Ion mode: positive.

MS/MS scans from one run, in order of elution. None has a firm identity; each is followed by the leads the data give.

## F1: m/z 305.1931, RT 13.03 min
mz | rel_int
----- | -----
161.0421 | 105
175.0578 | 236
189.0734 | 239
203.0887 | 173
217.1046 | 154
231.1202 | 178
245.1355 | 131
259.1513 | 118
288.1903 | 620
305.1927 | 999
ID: Neutral losses: C2H6O to 259.1513. Formula candidates: C19H29OS+, score 0.76. If C19H29OS+: assigned ions: 231.1202 C15H19S+, 203.0887 C13H15S+, 189.0734 C12H13S+, 175.0578 C11H11S+.

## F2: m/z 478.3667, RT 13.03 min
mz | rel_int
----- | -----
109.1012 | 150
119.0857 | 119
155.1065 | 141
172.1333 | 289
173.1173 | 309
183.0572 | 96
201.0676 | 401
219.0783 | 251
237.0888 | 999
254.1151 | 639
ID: By mass alone: 119.0857 C9H11+, 109.1012 C8H13+. Formula candidates: C25H53NO5P+, score 0.11.

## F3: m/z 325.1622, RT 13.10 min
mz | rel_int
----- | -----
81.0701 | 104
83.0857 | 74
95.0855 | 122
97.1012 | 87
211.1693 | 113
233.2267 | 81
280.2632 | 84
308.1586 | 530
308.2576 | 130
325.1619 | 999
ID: Fragment formulas: 211.1693 C13H23O2+, 97.1012 C7H13+, 95.0855 C7H11+, 81.0701 C6H9+. Best ion formula, uncertain: C15H26NaO6+. (p = 0.59)

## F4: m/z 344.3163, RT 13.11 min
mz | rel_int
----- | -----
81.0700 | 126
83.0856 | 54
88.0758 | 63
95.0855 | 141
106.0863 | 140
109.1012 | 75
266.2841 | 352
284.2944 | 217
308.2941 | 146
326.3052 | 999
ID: Neutral losses: H2O to 326.3052, 2 H2O to 308.2941, C2H4O2 to 284.2944. Probably Cer 20:0;O2, C20H41NO3, as [M+H]+. (p = 0.87)

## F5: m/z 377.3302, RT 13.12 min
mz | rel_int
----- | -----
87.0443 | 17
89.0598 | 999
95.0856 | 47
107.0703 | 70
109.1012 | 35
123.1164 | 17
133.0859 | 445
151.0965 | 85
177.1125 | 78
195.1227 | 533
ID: By mass alone: 107.0703 C4H11O3+, 89.0598 C4H9O2+.

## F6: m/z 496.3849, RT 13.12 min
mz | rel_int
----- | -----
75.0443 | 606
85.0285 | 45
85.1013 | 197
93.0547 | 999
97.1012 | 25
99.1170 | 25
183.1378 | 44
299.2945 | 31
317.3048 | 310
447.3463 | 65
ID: Best ion formula, uncertain: C25H54NO8+. A better scan would help confirm this. (p = 0.72).
Structure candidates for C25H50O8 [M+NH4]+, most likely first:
CCCCCCCCCCCCOCCOCCOCCOCCOCCOCCOC=O (in silico) (0.10)
other (0.90)

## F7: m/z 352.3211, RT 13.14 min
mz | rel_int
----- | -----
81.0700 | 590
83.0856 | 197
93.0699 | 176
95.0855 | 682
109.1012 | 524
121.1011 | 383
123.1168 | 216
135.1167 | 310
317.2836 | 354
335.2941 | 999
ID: Neutral losses: NH3 to 335.2941, H2O + NH3 to 317.2836. Likely formula C22H38O2 ([M+NH4]+, ion C22H42NO2+). (p = 0.76)

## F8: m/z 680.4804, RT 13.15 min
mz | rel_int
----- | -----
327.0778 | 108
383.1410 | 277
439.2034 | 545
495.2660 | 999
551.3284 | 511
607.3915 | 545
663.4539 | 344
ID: Neutral losses: NH3 to 663.4539. Fragment formulas: 663.4539 C42H64O4P+, 607.3915 C38H56O4P+, 551.3284 C34H48O4P+, 495.2660 C30H40O4P+, 439.2034 C26H32O4P+, 383.1410 C22H24O4P+. Likely Tris(2,4-di-tert-butylphenyl)phosphate, CC(C)(C)c1ccc(OP(=O)(Oc2ccc(C(C)(C)C)cc2C(C)(C)C)Oc2ccc(C(C)(C)C)cc2C(C)(C)C)c(C(C)(C)C)c1 (C42H63O4P, [M+NH4]+). (p = 0.84).
Structure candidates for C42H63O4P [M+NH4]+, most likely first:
Tris(2,4-di-tert-butylphenyl)phosphate, CC(C)(C)c1ccc(OP(=O)(Oc2ccc(C(C)(C)C)cc2C(C)(C)C)Oc2ccc(C(C)(C)C)cc2C(C)(C)C)c(C(C)(C)C)c1 (0.84)
other (0.16)

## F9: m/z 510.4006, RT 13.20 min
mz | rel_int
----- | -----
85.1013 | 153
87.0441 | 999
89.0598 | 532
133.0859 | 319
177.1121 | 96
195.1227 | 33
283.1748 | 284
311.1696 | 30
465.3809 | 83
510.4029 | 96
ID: Main product ions: 89.0598 C4H9O2+, 87.0441 C4H7O2+. Best ion formula, uncertain: C26H56NO8+. (p = 0.51)

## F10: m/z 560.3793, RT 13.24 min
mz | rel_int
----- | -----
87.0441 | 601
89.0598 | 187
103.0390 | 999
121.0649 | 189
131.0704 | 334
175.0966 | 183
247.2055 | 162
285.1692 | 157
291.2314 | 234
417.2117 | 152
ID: Tentatively CCCCCCCCCc1ccc(OCCOCCOCCOCCOCCOCCOCC(=O)O)cc1 or a related isomer (C29H50O9, [M+NH4]+). (p = 0.52).
Structure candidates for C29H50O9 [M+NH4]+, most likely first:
CCCCCCCCCc1ccc(OCCOCCOCCOCCOCCOCCOCC(=O)O)cc1 (0.36)
CCC(C)CCC(CC)c1ccc(OCCOCCOCCOCCOCCOCCOCC(=O)O)cc1 (0.08)
other (0.56)

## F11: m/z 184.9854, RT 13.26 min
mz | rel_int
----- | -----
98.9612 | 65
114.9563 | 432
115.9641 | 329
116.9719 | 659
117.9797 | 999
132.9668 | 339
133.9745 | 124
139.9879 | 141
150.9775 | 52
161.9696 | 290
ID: Likely inorganic or metal-containing ion. (p = 0.80)

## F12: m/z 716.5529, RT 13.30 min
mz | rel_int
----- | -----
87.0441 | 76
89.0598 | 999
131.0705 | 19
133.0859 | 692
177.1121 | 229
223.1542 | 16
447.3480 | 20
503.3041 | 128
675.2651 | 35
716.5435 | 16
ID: Likely formula C36H74O12 ([M+NH4]+, ion C36H78NO12+). (p = 0.77).
Structure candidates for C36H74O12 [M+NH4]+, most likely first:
CCCCCCCCCCCCCCOCCOCCOCCOCCOCCOCCOCCOCCOCCOCCOCCO (0.46)
other (0.54)

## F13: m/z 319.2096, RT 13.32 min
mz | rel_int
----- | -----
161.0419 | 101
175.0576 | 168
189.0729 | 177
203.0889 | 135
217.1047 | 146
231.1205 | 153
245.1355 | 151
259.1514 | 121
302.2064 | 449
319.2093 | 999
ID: Formula candidates: C20H31OS+, score 0.77.

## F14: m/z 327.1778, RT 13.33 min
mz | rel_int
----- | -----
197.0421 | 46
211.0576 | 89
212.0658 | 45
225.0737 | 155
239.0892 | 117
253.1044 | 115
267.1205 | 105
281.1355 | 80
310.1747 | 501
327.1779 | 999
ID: Neutral losses: C2H6O to 281.1355. Best ion formula, uncertain: C21H27OS+. (p = 0.61)

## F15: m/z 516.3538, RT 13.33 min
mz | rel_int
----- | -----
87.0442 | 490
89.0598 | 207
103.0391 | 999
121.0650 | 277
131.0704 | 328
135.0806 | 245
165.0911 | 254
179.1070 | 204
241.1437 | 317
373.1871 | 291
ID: Assigned ions: 373.1871 C18H29O8+, 241.1437 C13H21O4+, 131.0704 C6H11O3+, 121.0650 C8H9O+, 103.0391 C4H7O3+, 87.0442 C4H7O2+. Tentatively CCCCCCCCCc1ccc(OCCOCCOCCOCCOCCOCC(=O)O)cc1 or a related isomer (C27H46O8, [M+NH4]+). (p = 0.52).
Structure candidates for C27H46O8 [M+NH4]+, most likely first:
CCCCCCCCCc1ccc(OCCOCCOCCOCCOCCOCC(=O)O)cc1 (0.42)
CCC(C)CCC(CC)c1ccc(OCCOCCOCCOCCOCCOCC(=O)O)cc1 (0.08)
other (0.50)

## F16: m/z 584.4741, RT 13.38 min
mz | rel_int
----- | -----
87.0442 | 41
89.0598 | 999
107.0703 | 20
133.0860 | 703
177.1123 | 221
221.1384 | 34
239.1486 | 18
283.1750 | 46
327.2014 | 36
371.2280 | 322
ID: Main product ions: 371.2280 C16H35O9+, 177.1123 C8H17O4+, 133.0860 C6H13O3+, 89.0598 C4H9O2+. Tentatively CCCCCCCCCCCCCCOCCOCCOCCOCCOCCOCCOCCOCCO or a related isomer (C30H62O9, [M+NH4]+). (p = 0.63).
Structure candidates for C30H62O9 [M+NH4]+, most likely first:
CCCCCCCCCCCCCCOCCOCCOCCOCCOCCOCCOCCOCCO (0.63)
other (0.37)

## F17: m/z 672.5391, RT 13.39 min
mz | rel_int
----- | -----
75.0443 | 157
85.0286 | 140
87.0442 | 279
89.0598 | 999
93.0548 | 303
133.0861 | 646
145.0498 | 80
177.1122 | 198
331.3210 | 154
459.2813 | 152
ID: Best ion formula, uncertain: C38H74NO8+. (p = 0.68)

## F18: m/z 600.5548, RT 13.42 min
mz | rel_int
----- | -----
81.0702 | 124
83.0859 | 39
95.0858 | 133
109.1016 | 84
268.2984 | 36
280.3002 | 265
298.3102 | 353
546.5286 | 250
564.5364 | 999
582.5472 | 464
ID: Assigned ions: 582.5472 C36H72NO4+, 564.5364 C36H70NO3+, 298.3102 C19H40NO+, 280.3002 C19H38N+, 95.0858 C7H11+, 81.0702 C6H9+. Likely formula C36H73NO5 ([M+H]+, ion C36H74NO5+). Likely class: Sphingolipids. (p = 0.99)

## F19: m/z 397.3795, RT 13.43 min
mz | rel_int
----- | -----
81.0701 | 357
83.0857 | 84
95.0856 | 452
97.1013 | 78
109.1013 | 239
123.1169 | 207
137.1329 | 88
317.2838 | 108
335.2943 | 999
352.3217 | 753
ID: Neutral losses: C2H7N to 352.3217. By mass alone: 137.1329 C10H17+, 123.1169 C9H15+, 109.1013 C8H13+, 97.1013 C7H13+, 95.0856 C7H11+, 83.0857 C6H11+, 81.0701 C6H9+. Formula candidates: C24H49N2O2+, score 0.15.

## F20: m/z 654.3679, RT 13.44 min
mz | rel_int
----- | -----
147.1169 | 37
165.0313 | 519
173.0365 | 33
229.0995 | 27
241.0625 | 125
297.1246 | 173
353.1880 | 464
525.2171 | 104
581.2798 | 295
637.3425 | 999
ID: Neutral losses: NH3 to 637.3425. Formula candidates: C28H57NNaO14+, score 0.29.

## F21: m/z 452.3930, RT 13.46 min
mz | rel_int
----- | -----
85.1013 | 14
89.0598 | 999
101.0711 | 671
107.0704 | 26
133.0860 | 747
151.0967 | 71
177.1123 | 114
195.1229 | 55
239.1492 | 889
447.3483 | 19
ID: Tentatively CCCCCCCCCCCCCCOCCOCCOCCOCCOCCO or a related isomer (C24H50O6, [M+NH4]+). Likely class: Organooxygen compounds. (p = 0.68).
Structure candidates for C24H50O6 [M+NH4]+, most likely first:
CCCCCCCCCCCCCCOCCOCCOCCOCCOCCO (0.68)
other (0.32)

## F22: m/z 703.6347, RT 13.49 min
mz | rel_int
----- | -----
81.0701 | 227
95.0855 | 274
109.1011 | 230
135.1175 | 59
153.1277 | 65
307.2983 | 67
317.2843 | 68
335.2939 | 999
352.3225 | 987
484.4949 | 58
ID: Best ion formula, uncertain: C44H83N2O4+. (p = 0.51)

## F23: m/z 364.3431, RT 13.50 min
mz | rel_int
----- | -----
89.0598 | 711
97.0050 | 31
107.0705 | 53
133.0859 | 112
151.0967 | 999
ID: Fragments: 151.0967 C6H15O4+, 107.0705 C4H11O3+. Tentatively 2-[2-(2-tetradecoxyethoxy)ethoxy]ethanol, CCCCCCCCCCCCCCOCCOCCOCCO or a related isomer (C20H42O4, [M+NH4]+). (p = 0.60).
Structure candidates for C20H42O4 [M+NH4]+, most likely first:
2-[2-(2-tetradecoxyethoxy)ethoxy]ethanol, CCCCCCCCCCCCCCOCCOCCOCCO (0.60)
other (0.40)

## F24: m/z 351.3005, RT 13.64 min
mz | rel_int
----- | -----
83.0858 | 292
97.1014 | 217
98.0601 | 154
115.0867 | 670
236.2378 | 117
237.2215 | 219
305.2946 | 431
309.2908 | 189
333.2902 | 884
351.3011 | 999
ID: Neutral losses: H2O to 333.2902, C2H2O to 309.2908, CH2O2 to 305.2946. Assigned ions: 333.2902 C21H37N2O+, 115.0867 C5H11N2O+. A weak lead: FA 16:1 amide of ornithine, C21H40N2O3, [M+H-H2O]+. (p = 0.58)

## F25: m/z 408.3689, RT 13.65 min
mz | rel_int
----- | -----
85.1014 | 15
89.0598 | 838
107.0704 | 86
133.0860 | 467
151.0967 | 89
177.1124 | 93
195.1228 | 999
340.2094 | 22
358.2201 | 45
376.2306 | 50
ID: Peaks explained: 195.1228 C8H19O5+, 151.0967 C6H15O4+, 107.0704 C4H11O3+. Tentatively 2-[2-[2-(2-tetradecoxyethoxy)ethoxy]ethoxy]ethanol, CCCCCCCCCCCCCCOCCOCCOCCOCCO or a related isomer (C22H46O5, [M+NH4]+). (p = 0.64).
Structure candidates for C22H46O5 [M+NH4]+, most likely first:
2-[2-[2-(2-tetradecoxyethoxy)ethoxy]ethoxy]ethanol, CCCCCCCCCCCCCCOCCOCCOCCOCCO (0.64)
other (0.36)

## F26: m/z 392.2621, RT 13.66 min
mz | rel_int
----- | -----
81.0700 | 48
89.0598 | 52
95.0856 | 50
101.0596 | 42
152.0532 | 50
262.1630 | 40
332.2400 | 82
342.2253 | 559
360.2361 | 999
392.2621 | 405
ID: Neutral losses: CH4O to 360.2361. Best ion formula, uncertain: C23H38NO2S+. (p = 0.51)

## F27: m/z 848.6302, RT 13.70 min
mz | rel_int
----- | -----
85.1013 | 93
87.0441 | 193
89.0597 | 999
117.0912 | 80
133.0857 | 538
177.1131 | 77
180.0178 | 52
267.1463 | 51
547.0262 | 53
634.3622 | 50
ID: Likely formula C42H86O15 ([M+NH4]+, ion C42H90NO15+). (p = 0.78).
Structure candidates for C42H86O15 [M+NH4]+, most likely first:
CCCCCCCCCCCCCCOCCOCCOCCOCCOCCOCCOCCOCCOCCOCCOCCOCCOCCOCCO (0.47)
other (0.53)

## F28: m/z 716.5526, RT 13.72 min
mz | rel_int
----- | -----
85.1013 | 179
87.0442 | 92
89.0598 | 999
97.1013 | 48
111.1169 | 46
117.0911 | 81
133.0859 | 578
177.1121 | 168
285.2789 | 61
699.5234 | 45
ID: Peaks explained: 177.1121 C8H17O4+, 133.0859 C6H13O3+, 89.0598 C4H9O2+, 85.1013 C6H13+. Tentatively CCCCCCCCCCCCCCOCCOCCOCCOCCOCCOCCOCCOCCOCCOCCOCCO or a related isomer (C36H74O12, [M+NH4]+). (p = 0.69).
Structure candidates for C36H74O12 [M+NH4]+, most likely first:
CCCCCCCCCCCCCCOCCOCCOCCOCCOCCOCCOCCOCCOCCOCCOCCO (0.69)
other (0.31)

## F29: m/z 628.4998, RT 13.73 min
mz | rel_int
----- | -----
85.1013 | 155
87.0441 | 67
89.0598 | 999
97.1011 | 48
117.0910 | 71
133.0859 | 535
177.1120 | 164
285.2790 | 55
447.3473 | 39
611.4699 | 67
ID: Tentatively CCCCCCCCCCCCCCOCCOCCOCCOCCOCCOCCOCCOCCOCCO or a related isomer (C32H66O10, [M+NH4]+). (p = 0.69).
Structure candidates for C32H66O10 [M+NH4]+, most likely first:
CCCCCCCCCCCCCCOCCOCCOCCOCCOCCOCCOCCOCCOCCO (0.69)
other (0.31)

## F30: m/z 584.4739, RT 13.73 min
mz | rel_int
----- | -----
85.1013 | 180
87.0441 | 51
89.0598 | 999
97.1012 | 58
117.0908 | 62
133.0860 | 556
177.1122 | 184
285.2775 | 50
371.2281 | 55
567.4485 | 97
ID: Tentatively CCCCCCCCCCCCCCOCCOCCOCCOCCOCCOCCOCCOCCO or a related isomer (C30H62O9, [M+NH4]+). Likely class: Organooxygen compounds. (p = 0.65).
Structure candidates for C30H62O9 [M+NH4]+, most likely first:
CCCCCCCCCCCCCCOCCOCCOCCOCCOCCOCCOCCOCCO (0.65)
other (0.35)

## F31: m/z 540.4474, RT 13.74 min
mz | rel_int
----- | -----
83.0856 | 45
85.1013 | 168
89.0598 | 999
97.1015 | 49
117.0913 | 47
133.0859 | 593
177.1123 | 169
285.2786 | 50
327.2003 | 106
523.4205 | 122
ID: Neutral losses: NH3 to 523.4205. Peaks explained: 523.4205 C28H59O8+, 85.1013 C6H13+. Tentatively CCCCCCCCCCCCCCOCCOCCOCCOCCOCCOCCOCCO or a related isomer (C28H58O8, [M+NH4]+). Likely class: Organooxygen compounds. (p = 0.53).
Structure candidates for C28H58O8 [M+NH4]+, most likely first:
CCCCCCCCCCCCCCOCCOCCOCCOCCOCCOCCOCCO (0.53)
other (0.47)

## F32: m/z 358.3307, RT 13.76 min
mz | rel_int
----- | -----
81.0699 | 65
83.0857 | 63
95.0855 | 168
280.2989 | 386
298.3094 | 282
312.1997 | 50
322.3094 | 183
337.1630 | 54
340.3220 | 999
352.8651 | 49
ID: Neutral losses: 2 H2O to 322.3094, C2H4O2 to 298.3094. Main product ions: 340.3220 C21H42NO2+, 322.3094 C21H40NO+, 298.3094 C19H40NO+, 280.2989 C19H38N+. Probably Cer 21:0;O2, C21H43NO3, as [M+H]+. (p = 0.75)

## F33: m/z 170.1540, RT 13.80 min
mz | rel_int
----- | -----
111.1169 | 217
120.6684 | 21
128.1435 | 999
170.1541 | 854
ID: Neutral losses: C2H2O to 128.1435. Main product ions: 128.1435 C8H18N+, 111.1169 C8H15+. Likely formula C10H19NO ([M+H]+, ion C10H20NO+). (p = 0.92)

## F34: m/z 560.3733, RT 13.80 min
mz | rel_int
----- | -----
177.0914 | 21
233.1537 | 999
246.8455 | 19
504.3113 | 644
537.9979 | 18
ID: Neutral losses: C4H8 to 504.3113. Formula candidates: C36H50NO4+, score 0.49.
